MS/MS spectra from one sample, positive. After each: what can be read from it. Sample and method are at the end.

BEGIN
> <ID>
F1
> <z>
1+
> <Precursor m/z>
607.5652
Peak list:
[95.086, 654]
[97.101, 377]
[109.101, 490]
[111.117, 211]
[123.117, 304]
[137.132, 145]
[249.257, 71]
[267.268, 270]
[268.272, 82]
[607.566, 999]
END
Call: Ion formula C39H75O4+; adduct and structure open. Likely class: Glycerolipids. Observed at 3894 s.
Annotated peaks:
  607.566: C39H75O4+ (precursor)
  267.268: C18H35O+
  249.257: C18H33+
  137.132: C10H17+
  123.117: C9H15+
  111.117: C8H15+
  109.101: C8H13+
  97.101: C7H13+
  95.086: C7H11+

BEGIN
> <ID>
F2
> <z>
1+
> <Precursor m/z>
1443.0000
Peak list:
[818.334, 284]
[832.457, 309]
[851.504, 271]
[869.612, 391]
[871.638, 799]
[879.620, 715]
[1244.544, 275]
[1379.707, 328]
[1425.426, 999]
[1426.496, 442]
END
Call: Best ion formula, uncertain: C79H146NO17P2+. This scan alone may not settle the call. Some main peaks are unassigned, so the spectrum may be mixed. Observed at 3896 s.

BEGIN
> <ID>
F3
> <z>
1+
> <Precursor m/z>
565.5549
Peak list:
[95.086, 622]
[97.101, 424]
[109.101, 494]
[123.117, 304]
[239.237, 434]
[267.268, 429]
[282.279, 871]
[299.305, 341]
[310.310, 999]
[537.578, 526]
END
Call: Low-mass fragments fit 123.117 C9H15+, 109.101 C8H13+, 97.101 C7H13+, 95.086 C7H11+. Formula: undetermined. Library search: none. Observed at 3897 s.

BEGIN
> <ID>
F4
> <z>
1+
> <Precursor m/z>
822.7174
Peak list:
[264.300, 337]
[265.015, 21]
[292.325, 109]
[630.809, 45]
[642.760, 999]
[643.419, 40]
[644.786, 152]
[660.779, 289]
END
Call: Ion formula C50H96NO7+; adduct and structure open. This scan alone may not settle the call. Some main peaks are unassigned, so the spectrum may be mixed. Observed at 3902 s.

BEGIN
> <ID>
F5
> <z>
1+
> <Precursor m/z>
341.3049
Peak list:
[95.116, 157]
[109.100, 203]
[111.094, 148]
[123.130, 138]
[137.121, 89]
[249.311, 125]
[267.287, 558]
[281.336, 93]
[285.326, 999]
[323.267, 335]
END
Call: Best ion formula, uncertain: C21H41O3+. Observed at 3905 s.

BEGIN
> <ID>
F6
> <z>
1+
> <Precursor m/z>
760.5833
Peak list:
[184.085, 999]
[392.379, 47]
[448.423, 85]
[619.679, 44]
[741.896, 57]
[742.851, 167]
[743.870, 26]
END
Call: Best ion formula, uncertain: C42H83NO8P+. Likely class: Glycerophospholipids. Observed at 3909 s.

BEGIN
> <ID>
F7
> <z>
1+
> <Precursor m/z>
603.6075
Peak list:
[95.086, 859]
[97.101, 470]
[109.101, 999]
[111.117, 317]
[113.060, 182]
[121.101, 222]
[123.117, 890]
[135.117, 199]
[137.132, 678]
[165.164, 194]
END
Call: Candidate ion formulas, none certain: C41H79O2+ 0.78. If C41H79O2+: peaks explained: 165.164 C12H21+, 137.132 C10H17+, 135.117 C10H15+, 123.117 C9H15+, 121.101 C9H13+, 113.060 C6H9O2+, 111.117 C8H15+, 109.101 C8H13+, 97.101 C7H13+, 95.086 C7H11+. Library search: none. Observed at 3909 s.

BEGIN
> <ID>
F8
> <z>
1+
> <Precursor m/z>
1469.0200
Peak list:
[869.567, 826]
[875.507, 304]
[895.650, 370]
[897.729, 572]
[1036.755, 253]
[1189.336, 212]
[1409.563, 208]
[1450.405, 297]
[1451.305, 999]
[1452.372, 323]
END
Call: Best ion formula, uncertain: C81H148NO17P2+. Some main peaks are unassigned, so the spectrum may be mixed. Observed at 3910 s.

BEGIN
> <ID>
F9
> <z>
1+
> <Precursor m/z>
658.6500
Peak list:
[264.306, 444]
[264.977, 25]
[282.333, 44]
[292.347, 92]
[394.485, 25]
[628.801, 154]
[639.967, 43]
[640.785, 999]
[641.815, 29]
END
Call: Likely inorganic or metal-containing ion. Observed at 3913 s.

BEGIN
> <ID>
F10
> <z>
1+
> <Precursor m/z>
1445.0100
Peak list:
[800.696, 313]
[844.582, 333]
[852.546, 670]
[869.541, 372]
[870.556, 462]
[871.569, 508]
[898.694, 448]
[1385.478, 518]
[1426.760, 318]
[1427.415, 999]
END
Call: Best ion formula, uncertain: C79H146NO17P2+. The selected precursor is its M+2 isotope peak. Observed at 3914 s.

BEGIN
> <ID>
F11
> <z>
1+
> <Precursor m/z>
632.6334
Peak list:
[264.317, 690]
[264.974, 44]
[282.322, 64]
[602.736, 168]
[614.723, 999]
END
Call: Ion formula C42H82NO2+; adduct and structure open. This scan alone may not settle the call. Some main peaks are unassigned, so the spectrum may be mixed. Observed at 3917 s.

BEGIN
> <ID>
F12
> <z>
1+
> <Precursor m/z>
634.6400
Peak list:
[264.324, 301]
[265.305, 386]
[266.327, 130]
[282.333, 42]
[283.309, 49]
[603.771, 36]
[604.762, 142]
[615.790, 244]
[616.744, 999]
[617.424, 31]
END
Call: Likely inorganic or metal-containing ion. This scan alone may not settle the call. Observed at 3918 s.

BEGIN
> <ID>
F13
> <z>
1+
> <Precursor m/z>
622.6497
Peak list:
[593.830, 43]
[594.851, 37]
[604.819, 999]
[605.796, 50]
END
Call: Best ion formula, uncertain: C41H84NO2+. Observed at 3918 s.

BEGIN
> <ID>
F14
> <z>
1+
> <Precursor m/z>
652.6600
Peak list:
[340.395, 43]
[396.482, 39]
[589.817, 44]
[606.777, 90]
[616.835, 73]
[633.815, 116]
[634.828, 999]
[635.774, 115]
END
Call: Best ion formula, uncertain: C42H86NO3+. Observed at 3919 s.

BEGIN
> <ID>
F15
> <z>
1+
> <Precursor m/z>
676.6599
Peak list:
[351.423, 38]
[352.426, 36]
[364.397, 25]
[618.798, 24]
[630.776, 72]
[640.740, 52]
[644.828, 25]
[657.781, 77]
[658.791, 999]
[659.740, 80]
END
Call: Ion formula C44H86NO3+; adduct and structure open. This scan alone may not settle the call. Observed at 3923 s.

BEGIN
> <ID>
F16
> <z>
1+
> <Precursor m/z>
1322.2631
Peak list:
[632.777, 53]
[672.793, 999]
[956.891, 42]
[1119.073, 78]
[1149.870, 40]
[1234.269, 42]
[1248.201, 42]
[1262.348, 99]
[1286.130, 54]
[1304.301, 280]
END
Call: Best ion formula, uncertain: C84H166N2NaO6+. Another ion of the same compound would help confirm this. Some main peaks are unassigned, so the spectrum may be mixed. Observed at 3924 s.

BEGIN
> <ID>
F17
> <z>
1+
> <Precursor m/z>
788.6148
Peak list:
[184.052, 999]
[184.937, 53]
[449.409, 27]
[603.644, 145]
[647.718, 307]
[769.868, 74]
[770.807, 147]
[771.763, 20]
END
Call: Best ion formula, uncertain: C44H87NO8P+. Observed at 3927 s.
Annotated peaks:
  603.644: C42H83O+ (loss of C2H4NO7P)

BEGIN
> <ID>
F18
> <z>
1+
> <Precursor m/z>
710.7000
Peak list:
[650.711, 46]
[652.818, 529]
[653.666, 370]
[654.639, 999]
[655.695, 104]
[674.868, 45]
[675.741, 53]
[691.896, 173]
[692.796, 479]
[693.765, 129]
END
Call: Best ion formula, uncertain: C45H92NO4+. Observed at 3929 s.

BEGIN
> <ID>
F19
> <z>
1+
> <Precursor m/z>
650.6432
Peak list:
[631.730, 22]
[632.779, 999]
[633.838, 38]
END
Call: Best ion formula, uncertain: C42H84NO3+. Some main peaks are unassigned, so the spectrum may be mixed. Observed at 3930 s.

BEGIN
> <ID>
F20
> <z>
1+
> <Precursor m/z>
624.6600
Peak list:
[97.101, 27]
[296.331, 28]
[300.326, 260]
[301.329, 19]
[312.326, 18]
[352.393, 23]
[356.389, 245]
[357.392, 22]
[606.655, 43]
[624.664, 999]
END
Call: Low-mass fragments fit 97.101 C7H13+. Candidate ion formulas, none certain: C41H86NO2+ 0.36. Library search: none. Observed at 3935 s.

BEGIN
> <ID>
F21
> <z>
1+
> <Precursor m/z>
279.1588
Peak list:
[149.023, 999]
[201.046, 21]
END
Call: Tentatively Dibutyl phthalate, CCCCOC(=O)c1ccccc1C(=O)OCCCC or a related isomer (C16H22O4, [M+H]+). Observed at 3948 s.
Annotated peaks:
  149.023: C8H5O3+ (loss of C8H18O)
Structure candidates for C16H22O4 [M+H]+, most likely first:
  Dibutyl phthalate, CCCCOC(=O)c1ccccc1C(=O)OCCCC 0.52
  Diisobutyl phthalate, CC(C)COC(=O)c1ccccc1C(=O)OCC(C)C 0.07
  MEHP, CCCCC(CC)COC(=O)c1ccccc1C(=O)O 0.05
  none of these 0.36

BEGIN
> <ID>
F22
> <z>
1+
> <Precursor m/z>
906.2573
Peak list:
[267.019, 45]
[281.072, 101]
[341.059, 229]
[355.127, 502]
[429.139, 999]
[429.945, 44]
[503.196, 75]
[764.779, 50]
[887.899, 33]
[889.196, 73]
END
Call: Likely siloxane background ion. This scan alone may not settle the call. Observed at 3957 s.

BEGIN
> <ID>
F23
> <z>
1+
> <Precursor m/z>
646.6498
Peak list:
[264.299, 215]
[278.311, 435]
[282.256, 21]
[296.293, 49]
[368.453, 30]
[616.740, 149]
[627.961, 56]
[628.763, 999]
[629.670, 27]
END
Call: Ion formula C43H84NO2+; adduct and structure open. This scan alone may not settle the call. Some main peaks are unassigned, so the spectrum may be mixed. Observed at 3957 s.

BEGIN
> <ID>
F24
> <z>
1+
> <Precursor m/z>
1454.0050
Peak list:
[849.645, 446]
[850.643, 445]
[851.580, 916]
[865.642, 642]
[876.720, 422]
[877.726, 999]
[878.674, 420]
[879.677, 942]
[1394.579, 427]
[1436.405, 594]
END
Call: Best ion formula, uncertain: C81H147O17P2+. Another ion of the same compound would help confirm this. Some main peaks are unassigned, so the spectrum may be mixed. Observed at 3958 s.

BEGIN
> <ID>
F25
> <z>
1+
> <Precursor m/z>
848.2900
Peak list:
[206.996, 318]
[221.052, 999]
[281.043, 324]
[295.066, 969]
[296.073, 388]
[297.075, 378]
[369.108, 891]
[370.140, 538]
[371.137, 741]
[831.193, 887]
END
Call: Likely siloxane background ion. This scan alone may not settle the call. Observed at 3961 s.

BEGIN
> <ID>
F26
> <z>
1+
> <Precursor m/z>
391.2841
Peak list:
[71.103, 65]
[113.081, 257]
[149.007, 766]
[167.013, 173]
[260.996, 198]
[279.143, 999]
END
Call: Best ion formula, uncertain: C24H39O4+. This scan alone may not settle the call. Some main peaks are unassigned, so the spectrum may be mixed. Observed at 3962 s.

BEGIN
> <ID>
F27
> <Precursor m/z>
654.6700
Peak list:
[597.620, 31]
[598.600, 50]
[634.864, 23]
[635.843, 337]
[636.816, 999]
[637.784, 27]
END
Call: Likely inorganic or metal-containing ion. Observed at 3963 s.

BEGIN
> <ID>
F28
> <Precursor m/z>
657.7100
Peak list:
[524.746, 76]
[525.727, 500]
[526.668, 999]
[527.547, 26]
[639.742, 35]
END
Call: Likely inorganic or metal-containing ion. This scan alone may not settle the call. Observed at 3968 s.

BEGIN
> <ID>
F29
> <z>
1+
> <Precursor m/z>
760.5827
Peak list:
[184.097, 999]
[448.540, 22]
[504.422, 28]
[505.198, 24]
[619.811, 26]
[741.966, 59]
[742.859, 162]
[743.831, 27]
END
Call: Tentatively the lipid PC 34:1 (C42H82NO8P, [M+H]+). This scan alone may not settle the call. Observed at 3972 s.
Annotated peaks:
  184.097: C9H14NO3+

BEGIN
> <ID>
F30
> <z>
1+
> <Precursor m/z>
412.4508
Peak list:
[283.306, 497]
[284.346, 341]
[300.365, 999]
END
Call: Ion formula C27H58NO+; adduct and structure open. This scan alone may not settle the call. Observed at 3972 s.

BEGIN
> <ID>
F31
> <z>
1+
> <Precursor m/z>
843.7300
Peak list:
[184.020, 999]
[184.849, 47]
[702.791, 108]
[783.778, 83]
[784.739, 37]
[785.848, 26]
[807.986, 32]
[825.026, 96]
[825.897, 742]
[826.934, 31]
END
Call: Best ion formula, uncertain: C49H100N2O6P+. This scan alone may not settle the call. Observed at 3974 s.

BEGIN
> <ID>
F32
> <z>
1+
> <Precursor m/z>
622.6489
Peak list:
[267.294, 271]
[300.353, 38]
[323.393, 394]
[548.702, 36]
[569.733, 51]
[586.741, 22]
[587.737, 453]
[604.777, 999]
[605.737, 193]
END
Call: Ion formula C41H84NO2+; adduct and structure open. This scan alone may not settle the call. Observed at 3980 s.

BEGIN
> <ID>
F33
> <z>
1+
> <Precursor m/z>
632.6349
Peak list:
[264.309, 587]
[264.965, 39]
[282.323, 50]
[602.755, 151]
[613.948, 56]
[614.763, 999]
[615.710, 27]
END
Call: Ion formula C42H82NO2+; adduct and structure open. This scan alone may not settle the call. Some main peaks are unassigned, so the spectrum may be mixed. Observed at 3981 s.

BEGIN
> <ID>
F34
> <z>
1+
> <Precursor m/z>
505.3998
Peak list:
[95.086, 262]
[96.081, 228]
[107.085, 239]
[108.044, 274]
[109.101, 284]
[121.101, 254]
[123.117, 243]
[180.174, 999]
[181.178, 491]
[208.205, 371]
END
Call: Low-mass fragments fit 123.117 C9H15+, 121.101 C9H13+, 109.101 C8H13+, 107.085 C8H11+, 96.081 C6H10N+, 95.086 C7H11+. Formula: undetermined. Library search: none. Observed at 3984 s.

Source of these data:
Organism: Homo sapiens
Mass spectrometer: LTQ Orbitrap Velos
Treatment: mock infection (control)
Time: 48 h
Method: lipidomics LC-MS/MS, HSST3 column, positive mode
Material: primary lung fibroblasts
Data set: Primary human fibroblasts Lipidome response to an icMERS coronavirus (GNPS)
